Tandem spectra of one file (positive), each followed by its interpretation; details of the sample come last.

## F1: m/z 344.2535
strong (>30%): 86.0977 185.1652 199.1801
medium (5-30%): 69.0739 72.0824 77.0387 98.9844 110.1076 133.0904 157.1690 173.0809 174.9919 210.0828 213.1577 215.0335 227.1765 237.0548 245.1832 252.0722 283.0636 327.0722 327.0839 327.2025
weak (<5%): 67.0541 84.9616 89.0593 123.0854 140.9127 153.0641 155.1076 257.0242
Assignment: Ion formula probably C17H34N3O4+. This spectrum alone may not be enough to confirm it. Retention time: 2.9 min.

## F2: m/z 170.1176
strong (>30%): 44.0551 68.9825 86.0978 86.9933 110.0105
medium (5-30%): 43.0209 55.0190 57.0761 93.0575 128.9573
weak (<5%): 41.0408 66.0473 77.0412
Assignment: Ion C9H16NO2+, likely [M+H]+ of C9H15NO2; structure open. Some main peaks are unassigned, so the spectrum may be mixed. Retention time: 3.1 min.

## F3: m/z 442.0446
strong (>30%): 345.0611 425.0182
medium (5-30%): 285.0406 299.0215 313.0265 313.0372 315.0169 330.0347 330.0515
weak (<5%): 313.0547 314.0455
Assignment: Peaks explained: 425.0182 C17H13O11S+, 345.0611 C17H13O8+. [M+NH4]+ of C17H12O11S; a weak lead is COc1cc2c(=O)oc3c(OC)c(OS(=O)(=O)O)cc4c(=O)oc(c1OC)c2c34 or something close to it. Retention time: 3.7 min.
Possible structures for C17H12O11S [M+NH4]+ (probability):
  COc1cc2c(=O)oc3c(OC)c(OS(=O)(=O)O)cc4c(=O)oc(c1OC)c2c34, p=0.41
  none of these, p=0.59

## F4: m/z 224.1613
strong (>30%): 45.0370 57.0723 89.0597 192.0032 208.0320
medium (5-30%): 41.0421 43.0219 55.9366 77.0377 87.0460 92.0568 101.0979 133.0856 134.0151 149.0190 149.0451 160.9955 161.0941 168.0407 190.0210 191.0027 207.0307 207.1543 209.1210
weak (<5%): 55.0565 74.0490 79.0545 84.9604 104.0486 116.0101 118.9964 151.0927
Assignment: The ion is C11H23NNaO2+. This ion alone may not settle the call. Some main peaks are unassigned, so the spectrum may be mixed. Retention time: 4.0 min.

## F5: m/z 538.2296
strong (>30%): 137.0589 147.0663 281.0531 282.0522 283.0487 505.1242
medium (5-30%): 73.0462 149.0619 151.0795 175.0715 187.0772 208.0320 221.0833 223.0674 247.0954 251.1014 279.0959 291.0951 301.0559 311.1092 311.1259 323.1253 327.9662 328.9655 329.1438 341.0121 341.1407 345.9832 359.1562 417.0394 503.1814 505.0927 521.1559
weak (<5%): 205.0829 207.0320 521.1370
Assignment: Fragment formulas: 359.1562 C13H27O11+, 341.1407 C20H21O5+, 329.1438 C12H25O10+, 311.1259 C19H19O4+, 147.0663 C6H11O4+, 137.0589 C8H9O2+. Ion formula probably C26H36NO11+. Retention time: 2.7 min.

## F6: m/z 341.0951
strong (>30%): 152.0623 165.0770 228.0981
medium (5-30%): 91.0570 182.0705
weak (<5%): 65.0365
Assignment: Formula candidates: C18H17N2O3S+ 0.29. Retention time: 1.4 min.

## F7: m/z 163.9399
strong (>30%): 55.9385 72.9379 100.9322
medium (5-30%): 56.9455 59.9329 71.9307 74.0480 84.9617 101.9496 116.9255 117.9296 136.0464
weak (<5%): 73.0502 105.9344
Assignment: Likely inorganic or metal-containing ion. Retention time: 0.9 min.

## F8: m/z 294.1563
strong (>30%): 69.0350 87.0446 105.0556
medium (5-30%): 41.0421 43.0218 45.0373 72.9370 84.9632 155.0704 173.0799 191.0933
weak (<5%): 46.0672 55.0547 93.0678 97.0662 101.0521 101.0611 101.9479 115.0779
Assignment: Main product ions: 173.0799 C8H13O4+, 105.0556 C4H9O3+, 87.0446 C4H7O2+, 69.0350 C4H5O+. [M+NH4]+ of C12H20O7; best candidate, uncertain: 3R-[3R-(3R-Hydroxybutyryloxy)-butyryloxy)buteric acid, CC(O)CC(=O)OC(C)CC(=O)OC(C)CC(=O)O. Retention time: 3.1 min.
Possible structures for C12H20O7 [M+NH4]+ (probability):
  3R-[3R-(3R-Hydroxybutyryloxy)-butyryloxy)buteric acid, CC(O)CC(=O)OC(C)CC(=O)OC(C)CC(=O)O, p=0.68
  2-[3-(4-hydroxybutanoyloxy)butanoyloxy]butanoic acid, CCC(OC(=O)CC(C)OC(=O)CCCO)C(=O)O, p=0.04
  none of these, p=0.28

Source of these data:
Source given for the study: unidentified soil organisms
Acquired on: TripleTOF 5600
Study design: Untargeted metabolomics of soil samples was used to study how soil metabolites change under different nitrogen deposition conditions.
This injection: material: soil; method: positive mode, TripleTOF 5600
Data set: Nitrogen deposition soil samples
